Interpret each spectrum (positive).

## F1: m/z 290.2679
BIG PEAKS (over 40%): 242.2456; 290.2679 [C16H36NO3+ precursor]. MID-SIZE PEAKS (10 to 40%): 56.0481; 57.0692 [C4H9+]; 58.0655 [C3H8N+]; 74.0604 [C3H8NO+]; 86.0602 [C4H8NO+]; 88.0751 [C4H10NO+]; 102.0914 [C5H12NO+]; 121.0999.
Call: Ion formula C16H36NO3+; adduct and structure open. Class: Organonitrogen compounds. This scan alone may not settle the call. Confidence 0.98. RT 148.7 min.

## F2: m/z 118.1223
BIG PEAKS (over 40%): 44.0500 [C2H6N+]; 58.0654 [C3H8N+]; 59.0730. MID-SIZE PEAKS (10 to 40%): 45.0335 [C2H5O+]; 72.0805 [C4H10N+]; 74.0971 [C4H12N+]; 100.1120 [C6H14N+]; 118.1216 [C6H16NO+ precursor]. SMALL PEAKS (up to 10%): 62.9269; 100.0739.
Call: Likely N,N-Diethylethanolamine, CCN(CC)CCO (C6H15NO, [M+H]+). Class: Organonitrogen compounds. Confidence 0.80. RT 148.2 min.
Chance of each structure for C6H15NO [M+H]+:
  N,N-Diethylethanolamine, CCN(CC)CCO, p=80%
  not listed, p=20%

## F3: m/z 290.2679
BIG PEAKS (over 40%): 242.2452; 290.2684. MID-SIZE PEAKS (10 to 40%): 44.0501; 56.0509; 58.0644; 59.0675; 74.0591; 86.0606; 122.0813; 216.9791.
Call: Ion formula C16H36NO3+; adduct and structure open. This scan alone may not settle the call. RT 148.2 min.

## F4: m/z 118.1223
BIG PEAKS (over 40%): 44.0499 [C2H6N+]; 58.0656 [C3H8N+]; 59.0735; 72.0810 [C4H10N+]. MID-SIZE PEAKS (10 to 40%): 45.0341 [C2H5O+]; 46.0661; 74.0969 [C4H12N+]; 100.1122 [C6H14N+]; 118.1219 [C6H16NO+ precursor]. SMALL PEAKS (up to 10%): 90.0893.
Call: Likely N,N-Diethylethanolamine, CCN(CC)CCO (C6H15NO, [M+H]+). Class: Organonitrogen compounds. Confidence 0.80. RT 147.7 min.
Chance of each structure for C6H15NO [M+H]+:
  N,N-Diethylethanolamine, CCN(CC)CCO, p=80%
  not listed, p=20%

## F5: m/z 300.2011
BIG PEAKS (over 40%): 45.0340 [C2H5O+]; 89.0602 [C4H9O2+ from *CCOCCO]; 133.0867 [C6H13O3+ from *CCOCCOCCO]. MID-SIZE PEAKS (10 to 40%): 57.0689 [C4H9+]; 83.0859 [C6H11+]; 133.0645 [C9H9O+]. SMALL PEAKS (up to 10%): 43.0194; 140.1071; 149.1013; 159.0838.
Call: Likely Hexaethylene glycol, OCCOCCOCCOCCOCCOCCO (C12H26O7, [M+NH4]+). Confidence 0.87. RT 147.1 min.
Chance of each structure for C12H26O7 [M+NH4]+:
  Hexaethylene glycol, OCCOCCOCCOCCOCCOCCO, p=87%
  not listed, p=13%

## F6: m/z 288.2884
BIG PEAKS (over 40%): 106.0861 [C4H12NO2+]; 288.2888 [C17H38NO2+ precursor]. MID-SIZE PEAKS (10 to 40%): 43.0549 [C3H7+]; 45.0453; 57.0689 [C4H9+]; 77.0227; 158.0704; 170.0859. SMALL PEAKS (up to 10%): 44.0478; 85.1013 [C6H13+].
Call: Ion formula C17H38NO2+; adduct and structure open. Confidence 0.94. RT 149.4 min.
Chance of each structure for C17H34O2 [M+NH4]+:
  Methyl hexadecanoate, CCCCCCCCCCCCCCCC(=O)OC, p=30%
  FA 17:0, CCCCCCCCCCCCCCCCC(=O)O, p=6%
  not listed, p=64%

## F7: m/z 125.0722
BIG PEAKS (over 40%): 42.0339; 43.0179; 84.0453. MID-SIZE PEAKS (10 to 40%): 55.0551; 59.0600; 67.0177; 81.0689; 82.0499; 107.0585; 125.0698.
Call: Small ions: 59.0600 C2H7N2+, 55.0551 C4H7+, 43.0179 C2H3O+, 42.0339 C2H4N+. RT 149.5 min.

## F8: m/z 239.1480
BIG PEAKS (over 40%): 45.0341 [C2H5O+]; 89.0590 [C4H9O2+]. MID-SIZE PEAKS (10 to 40%): 133.0847 [C6H13O3+].
Call: Tentatively pentaethylene glycol, OCCOCCOCCOCCOCCO (C10H22O6, [M+H]+). Class: Organooxygen compounds. Confidence 0.66. RT 149.1 min.
Chance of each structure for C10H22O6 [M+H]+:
  pentaethylene glycol, OCCOCCOCCOCCOCCO, p=66%
  not listed, p=34%

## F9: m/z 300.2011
BIG PEAKS (over 40%): 45.0340 [C2H5O+]; 89.0598 [C4H9O2+ from *CCOCCO]. MID-SIZE PEAKS (10 to 40%): 133.0851 [C6H13O3+ from *CCOCCOCCO]; 210.1834. SMALL PEAKS (up to 10%): 100.1114; 115.0575; 134.0883; 165.1224; 166.0944; 177.1110.
Call: Likely Hexaethylene glycol, OCCOCCOCCOCCOCCOCCO (C12H26O7, [M+NH4]+). Confidence 0.88. RT 147.8 min.
Chance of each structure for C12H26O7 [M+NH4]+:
  Hexaethylene glycol, OCCOCCOCCOCCOCCOCCO, p=88%
  not listed, p=12%

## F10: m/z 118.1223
BIG PEAKS (over 40%): 44.0504; 58.0651 [C3H8N+]; 59.0731; 72.0810 [C4H10N+]; 100.1124 [C6H14N+]. MID-SIZE PEAKS (10 to 40%): 45.0338 [C2H5O+]; 74.0962 [C4H12N+]; 118.1220 [C6H16NO+ precursor]. SMALL PEAKS (up to 10%): 42.0350; 70.0644 [C4H8N+].
Call: Likely N,N-Diethylethanolamine, CCN(CC)CCO (C6H15NO, [M+H]+). Class: Organonitrogen compounds. Confidence 0.80. RT 147.1 min.
Chance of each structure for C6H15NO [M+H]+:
  N,N-Diethylethanolamine, CCN(CC)CCO, p=80%
  not listed, p=20%

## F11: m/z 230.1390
BIG PEAKS (over 40%): 230.1402 [C12H16N5+ precursor]. MID-SIZE PEAKS (10 to 40%): 66.0346 [C4H4N+]; 107.0613; 124.0864 [C6H10N3+]; 189.1124 [C10H13N4+]. SMALL PEAKS (up to 10%): 43.0545 [C3H7+]; 44.0497 [C2H6N+]; 82.0648 [C5H8N+]; 149.0811 [C7H9N4+]; 186.8954.
Call: Ion formula C12H16N5+; adduct and structure open. Class: Diazines. This scan alone may not settle the call. Confidence 0.92. RT 148.5 min.

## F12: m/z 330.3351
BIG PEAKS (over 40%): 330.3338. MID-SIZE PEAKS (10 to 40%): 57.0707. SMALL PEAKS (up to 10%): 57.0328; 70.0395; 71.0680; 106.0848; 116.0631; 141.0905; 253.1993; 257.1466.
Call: Best ion formula, uncertain: C20H44NO2+. The call may need more than this one scan. RT 149.7 min.

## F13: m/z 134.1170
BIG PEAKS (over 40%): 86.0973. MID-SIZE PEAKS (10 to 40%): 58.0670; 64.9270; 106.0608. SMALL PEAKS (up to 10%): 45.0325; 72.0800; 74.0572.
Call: Best ion formula, uncertain: C6H16NO2+. The call may need more than this one scan. RT 147.5 min.

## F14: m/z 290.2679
BIG PEAKS (over 40%): 242.2479 [C15H32NO+]; 290.2677 [C16H36NO3+ precursor]. MID-SIZE PEAKS (10 to 40%): 43.0549 [C3H7+]; 57.0703 [C4H9+]; 58.0666; 60.0440 [C2H6NO+]; 74.0587; 122.0829; 129.0553; 216.9782.
Call: Best ion formula, uncertain: C16H36NO3+. Confidence 0.83. RT 149.2 min.

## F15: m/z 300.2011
BIG PEAKS (over 40%): 45.0343 [C2H5O+]; 89.0597 [C4H9O2+ from *CCOCCO]; 133.0857 [C6H13O3+ from *CCOCCOCCO]. MID-SIZE PEAKS (10 to 40%): 185.0593; 210.1880; 283.1703. SMALL PEAKS (up to 10%): 115.0565; 117.0876; 168.1703; 177.1090.
Call: Likely Hexaethylene glycol, OCCOCCOCCOCCOCCOCCO (C12H26O7, [M+NH4]+). Confidence 0.89. RT 148.4 min.
Chance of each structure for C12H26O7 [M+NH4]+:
  Hexaethylene glycol, OCCOCCOCCOCCOCCOCCO, p=89%
  not listed, p=11%

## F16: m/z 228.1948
BIG PEAKS (over 40%): 55.0545 [C4H7+]; 67.0551; 69.0703 [C5H9+]; 95.0861 [C7H11+]; 111.0816; 192.1020. MID-SIZE PEAKS (10 to 40%): 83.0854 [C6H11+]; 109.0763; 109.1006 [C8H13+]; 123.0779.
Call: Ion formula C13H26NO2+; adduct and structure open. This scan alone may not settle the call. Confidence 0.93. RT 147.8 min.

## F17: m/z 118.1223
BIG PEAKS (over 40%): 44.0502 [C2H6N+]; 58.0658 [C3H8N+]; 59.0734; 72.0810 [C4H10N+]. MID-SIZE PEAKS (10 to 40%): 45.0342 [C2H5O+]; 74.0970 [C4H12N+]; 100.1119 [C6H14N+]; 118.1215 [C6H16NO+ precursor]. SMALL PEAKS (up to 10%): 43.0179 [C2H3O+]; 46.0647.
Call: Likely N,N-Diethylethanolamine, CCN(CC)CCO (C6H15NO, [M+H]+). Class: Organonitrogen compounds. Confidence 0.80. RT 148.8 min.
Chance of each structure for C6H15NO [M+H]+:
  N,N-Diethylethanolamine, CCN(CC)CCO, p=80%
  not listed, p=20%

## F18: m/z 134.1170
BIG PEAKS (over 40%): 86.0961 [C5H12N+]. MID-SIZE PEAKS (10 to 40%): 42.0339 [C2H4N+]; 45.0330 [C2H5O+]; 77.0381. SMALL PEAKS (up to 10%): 58.0660; 63.0220; 64.9270.
Call: Likely formula C6H15NO2 ([M+H]+, ion C6H16NO2+). Confidence 0.89. RT 148.4 min.

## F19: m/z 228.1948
BIG PEAKS (over 40%): 41.0394 [C3H5+]; 55.0545 [C4H7+]; 58.0645 [C3H8N+]; 83.0863 [C6H11+]; 95.0865. MID-SIZE PEAKS (10 to 40%): 43.0538 [C3H7+]; 57.0691 [C4H9+]; 67.0554; 71.0864 [C5H11+]; 123.1139.
Call: Best ion formula, uncertain: C13H26NO2+. Confidence 0.90. RT 149.2 min.

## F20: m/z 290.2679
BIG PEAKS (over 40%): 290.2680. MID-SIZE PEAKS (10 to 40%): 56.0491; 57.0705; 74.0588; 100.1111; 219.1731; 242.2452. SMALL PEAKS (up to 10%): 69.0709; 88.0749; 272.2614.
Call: Ion formula C16H36NO3+; adduct and structure open. This scan alone may not settle the call. RT 147.6 min.

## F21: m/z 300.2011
BIG PEAKS (over 40%): 89.0603 [C4H9O2+ from *CCOCCO]. MID-SIZE PEAKS (10 to 40%): 45.0342 [C2H5O+]; 133.0872. SMALL PEAKS (up to 10%): 97.0239; 107.0695 [C4H11O3+ from *OCCOCCO]; 121.0667; 136.0696; 193.1544; 238.1759; 283.1664.
Call: Likely Hexaethylene glycol, OCCOCCOCCOCCOCCOCCO (C12H26O7, [M+NH4]+). Confidence 0.88. RT 149.7 min.
Chance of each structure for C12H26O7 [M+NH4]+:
  Hexaethylene glycol, OCCOCCOCCOCCOCCOCCO, p=88%
  not listed, p=12%

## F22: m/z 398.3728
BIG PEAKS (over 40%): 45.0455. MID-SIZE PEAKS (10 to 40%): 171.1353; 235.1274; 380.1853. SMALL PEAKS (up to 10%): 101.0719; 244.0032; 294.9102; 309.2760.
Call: Ranked ion formulas (unconfirmed): C23H48N3O2+ 0.24. RT 149.7 min.

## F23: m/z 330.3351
BIG PEAKS (over 40%): 330.3366 [C20H44NO2+ precursor]. MID-SIZE PEAKS (10 to 40%): 44.0501 [C2H6N+]. SMALL PEAKS (up to 10%): 45.0456; 86.0596 [C4H8NO+]; 95.0461; 106.0863 [C4H12NO2+]; 233.0531; 284.2912; 310.0217; 312.3237 [C20H42NO+].
Call: Ion formula C20H44NO2+; adduct and structure open. Confidence 0.93. RT 147.5 min.
Chance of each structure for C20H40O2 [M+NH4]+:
  eicosanoate, CCCCCCCCCCCCCCCCCCCC(=O)O, p=30%
  not listed, p=70%

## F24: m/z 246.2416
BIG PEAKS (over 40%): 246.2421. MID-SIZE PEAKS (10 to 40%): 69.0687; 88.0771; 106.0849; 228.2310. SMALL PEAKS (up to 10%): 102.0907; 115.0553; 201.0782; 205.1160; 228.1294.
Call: Best ion formula, uncertain: C14H32NO2+. The call may need more than this one scan. RT 148.9 min.

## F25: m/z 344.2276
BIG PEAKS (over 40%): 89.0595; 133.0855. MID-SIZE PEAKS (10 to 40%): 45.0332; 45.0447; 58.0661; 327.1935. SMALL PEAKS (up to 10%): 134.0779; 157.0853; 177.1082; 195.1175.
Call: Small ions: 89.0595 C4H9O2+, 45.0332 C2H5O+. RT 148.1 min.

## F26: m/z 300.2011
BIG PEAKS (over 40%): 45.0343 [C2H5O+]; 89.0594 [C4H9O2+ from *CCOCCO]. MID-SIZE PEAKS (10 to 40%): 115.0578; 133.0847 [C6H13O3+ from *CCOCCOCCO]; 195.1184. SMALL PEAKS (up to 10%): 57.0329 [C3H5O+]; 73.0643 [C4H9O+]; 109.1016 [C8H13+]; 110.0960; 210.1862.
Call: Likely Hexaethylene glycol, OCCOCCOCCOCCOCCOCCO (C12H26O7, [M+NH4]+). Confidence 0.88. RT 149.0 min.
Chance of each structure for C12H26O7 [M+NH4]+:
  Hexaethylene glycol, OCCOCCOCCOCCOCCOCCO, p=88%
  not listed, p=12%

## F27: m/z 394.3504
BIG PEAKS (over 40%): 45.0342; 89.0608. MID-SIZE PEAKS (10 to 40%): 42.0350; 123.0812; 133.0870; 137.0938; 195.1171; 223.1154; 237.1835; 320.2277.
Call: Small ions: 123.0812 C8H11O+, 45.0342 C2H5O+. RT 147.7 min.

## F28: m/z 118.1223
BIG PEAKS (over 40%): 44.0502 [C2H6N+]; 58.0657 [C3H8N+]; 59.0733; 72.0813 [C4H10N+]. MID-SIZE PEAKS (10 to 40%): 45.0335 [C2H5O+]; 74.0967 [C4H12N+]; 100.1113 [C6H14N+]; 118.1224 [C6H16NO+ precursor]. SMALL PEAKS (up to 10%): 46.0646 [C2H8N+].
Call: Likely N,N-Diethylethanolamine, CCN(CC)CCO (C6H15NO, [M+H]+). Class: Organonitrogen compounds. Confidence 0.80. RT 149.3 min.
Chance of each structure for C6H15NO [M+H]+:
  N,N-Diethylethanolamine, CCN(CC)CCO, p=80%
  not listed, p=20%

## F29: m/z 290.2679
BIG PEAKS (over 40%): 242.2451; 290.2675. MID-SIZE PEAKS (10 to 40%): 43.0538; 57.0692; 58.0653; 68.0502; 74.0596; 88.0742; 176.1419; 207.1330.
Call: Best ion formula, uncertain: C16H36NO3+. This scan alone may not settle the call. RT 149.8 min.

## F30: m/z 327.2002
BIG PEAKS (over 40%): 45.0343 [C2H5O+]; 45.0441; 89.0599 [C4H9O2+]. MID-SIZE PEAKS (10 to 40%): 98.9854; 133.0838. SMALL PEAKS (up to 10%): 93.0681; 197.0397; 223.2097; 278.1006; 286.1367.
Call: Likely heptaethylene glycol, OCCOCCOCCOCCOCCOCCOCCO or a close isomer (C14H30O8, [M+H]+). Class: Organooxygen compounds. Confidence 0.83. RT 147.3 min.
Chance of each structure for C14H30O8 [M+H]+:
  heptaethylene glycol, OCCOCCOCCOCCOCCOCCOCCO, p=47%
  not listed, p=53%

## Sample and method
Organism: Homo sapiens
Mass spectrometer: 6545 Q-TOF LC/MS
Project: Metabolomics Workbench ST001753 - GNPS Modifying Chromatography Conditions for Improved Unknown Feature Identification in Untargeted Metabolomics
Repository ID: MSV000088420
